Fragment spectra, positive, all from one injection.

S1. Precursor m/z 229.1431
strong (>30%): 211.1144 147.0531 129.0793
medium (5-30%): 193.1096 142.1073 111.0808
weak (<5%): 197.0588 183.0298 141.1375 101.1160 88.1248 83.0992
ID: Ion formula C12H21O4+; adduct and structure open. A better scan would help confirm this. Much of the strong signal is not assigned to this ion. It comes off at 5.9 min.

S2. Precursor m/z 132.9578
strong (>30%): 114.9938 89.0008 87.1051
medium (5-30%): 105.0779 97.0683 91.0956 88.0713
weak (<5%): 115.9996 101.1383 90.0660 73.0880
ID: Likely inorganic or metal-containing ion. A better scan would help confirm this. Confidence 0.68. It comes off at 5.9 min.

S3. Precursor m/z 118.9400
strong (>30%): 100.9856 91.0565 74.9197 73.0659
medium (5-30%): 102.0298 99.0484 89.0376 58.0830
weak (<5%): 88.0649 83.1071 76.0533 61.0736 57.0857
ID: Likely inorganic or metal-containing ion. Confidence 0.80. It comes off at 5.9 min.

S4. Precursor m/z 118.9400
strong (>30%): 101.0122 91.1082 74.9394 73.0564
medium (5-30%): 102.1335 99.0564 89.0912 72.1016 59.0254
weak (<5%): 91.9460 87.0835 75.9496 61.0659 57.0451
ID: Likely inorganic or metal-containing ion. A better scan would help confirm this. Confidence 0.78. It comes off at 5.9 min.

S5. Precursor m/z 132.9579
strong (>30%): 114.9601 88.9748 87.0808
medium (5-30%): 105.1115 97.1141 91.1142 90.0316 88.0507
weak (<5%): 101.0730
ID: Likely inorganic or metal-containing ion. A better scan would help confirm this. Confidence 0.75. It comes off at 5.9 min.

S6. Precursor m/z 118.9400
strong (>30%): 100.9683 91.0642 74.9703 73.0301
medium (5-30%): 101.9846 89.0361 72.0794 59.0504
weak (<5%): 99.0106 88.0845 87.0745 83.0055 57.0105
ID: Likely inorganic or metal-containing ion. Confidence 0.80. It comes off at 5.9 min.

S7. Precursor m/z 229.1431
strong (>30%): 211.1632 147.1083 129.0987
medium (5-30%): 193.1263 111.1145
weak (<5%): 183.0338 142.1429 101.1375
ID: Ion formula probably C12H21O4+. A better scan would help confirm this. Much of the strong signal is not assigned to this ion. It comes off at 6.0 min.

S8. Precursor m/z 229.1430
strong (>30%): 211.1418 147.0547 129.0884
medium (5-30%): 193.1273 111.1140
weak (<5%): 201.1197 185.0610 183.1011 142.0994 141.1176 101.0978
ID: Ion formula probably C12H21O4+. A better scan would help confirm this. Much of the strong signal is not assigned to this ion. It comes off at 5.9 min.

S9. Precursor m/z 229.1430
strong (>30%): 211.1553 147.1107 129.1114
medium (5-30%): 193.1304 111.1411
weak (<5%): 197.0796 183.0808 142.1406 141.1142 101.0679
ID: Ion formula C12H21O4+; adduct and structure open. A better scan would help confirm this. Much of the strong signal is not assigned to this ion. It comes off at 5.9 min.

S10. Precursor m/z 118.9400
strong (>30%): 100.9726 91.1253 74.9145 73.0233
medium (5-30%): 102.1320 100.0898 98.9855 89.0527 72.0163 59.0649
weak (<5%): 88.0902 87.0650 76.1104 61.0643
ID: Likely inorganic or metal-containing ion. A better scan would help confirm this. Confidence 0.78. It comes off at 5.9 min.

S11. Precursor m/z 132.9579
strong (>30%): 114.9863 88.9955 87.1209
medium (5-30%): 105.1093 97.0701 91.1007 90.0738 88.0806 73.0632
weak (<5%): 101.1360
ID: Likely inorganic or metal-containing ion. A better scan would help confirm this. Confidence 0.76. It comes off at 5.9 min.

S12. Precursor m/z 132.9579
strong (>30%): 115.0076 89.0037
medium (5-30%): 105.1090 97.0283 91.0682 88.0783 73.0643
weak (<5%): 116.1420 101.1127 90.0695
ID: Likely inorganic or metal-containing ion. A better scan would help confirm this. Confidence 0.70. It comes off at 5.9 min.

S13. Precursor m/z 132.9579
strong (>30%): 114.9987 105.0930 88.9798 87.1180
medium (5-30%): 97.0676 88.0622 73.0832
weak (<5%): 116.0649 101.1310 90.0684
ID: Likely inorganic or metal-containing ion. A better scan would help confirm this. Confidence 0.70. It comes off at 6.0 min.

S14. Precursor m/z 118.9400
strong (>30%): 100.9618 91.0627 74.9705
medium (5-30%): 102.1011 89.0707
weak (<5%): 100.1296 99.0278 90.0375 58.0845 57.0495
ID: Likely inorganic or metal-containing ion. Confidence 0.80. It comes off at 5.9 min.

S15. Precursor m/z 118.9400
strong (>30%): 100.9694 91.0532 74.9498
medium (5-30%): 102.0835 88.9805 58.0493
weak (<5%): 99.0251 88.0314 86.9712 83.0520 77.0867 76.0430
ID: Likely inorganic or metal-containing ion. Confidence 0.80. It comes off at 6.0 min.

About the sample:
Organism: Homo sapiens
Mass spectrometer: LTQ Orbitrap Velos (Thermo Scientific)
This injection: material: maternal plasma
Data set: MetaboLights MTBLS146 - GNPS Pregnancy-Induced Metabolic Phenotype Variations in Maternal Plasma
